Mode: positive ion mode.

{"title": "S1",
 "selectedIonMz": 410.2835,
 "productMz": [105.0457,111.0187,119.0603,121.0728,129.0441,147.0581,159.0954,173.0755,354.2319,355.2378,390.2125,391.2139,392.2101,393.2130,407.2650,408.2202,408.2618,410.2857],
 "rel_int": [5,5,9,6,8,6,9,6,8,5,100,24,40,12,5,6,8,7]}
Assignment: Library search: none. No confident formula. Fragments with one fitting formula: 119.0603 C7H7N2+, 111.0187 C4H3N2O2+. Retention 56 s.

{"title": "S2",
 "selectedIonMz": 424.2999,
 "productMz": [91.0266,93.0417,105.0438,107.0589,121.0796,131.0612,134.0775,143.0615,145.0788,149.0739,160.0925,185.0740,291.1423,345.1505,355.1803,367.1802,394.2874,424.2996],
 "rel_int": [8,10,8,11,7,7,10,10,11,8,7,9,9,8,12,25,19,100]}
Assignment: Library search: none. No confident formula. Neutral losses: CH2O to 394.2874. Retention 167 s.

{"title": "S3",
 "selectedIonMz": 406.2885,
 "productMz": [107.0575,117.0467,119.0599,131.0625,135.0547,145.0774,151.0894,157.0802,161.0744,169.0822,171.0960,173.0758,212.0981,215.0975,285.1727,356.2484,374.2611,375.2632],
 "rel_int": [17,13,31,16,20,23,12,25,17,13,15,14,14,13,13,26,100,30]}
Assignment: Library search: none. No confident formula. Neutral losses: CH4O to 374.2611. Fragments with one fitting formula: 119.0599 C7H7N2+. Retention 153 s.

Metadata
Sample origin: Sarcophyton glaucum
Mass spectrometer: maXis
Preparation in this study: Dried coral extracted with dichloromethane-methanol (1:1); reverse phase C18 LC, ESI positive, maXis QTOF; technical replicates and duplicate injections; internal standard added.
Sample: setting: Turtle Cove; strain: S. glaucum clade D; method: C18 reverse phase, ESI positive, maXis; extract: dichloromethane-methanol (1:1); material: soft coral crude extract; latitude and longitude as deposited: 7.08 N, 134.26 E
Data set: Sarcophyton coral samples from Palau
MassIVE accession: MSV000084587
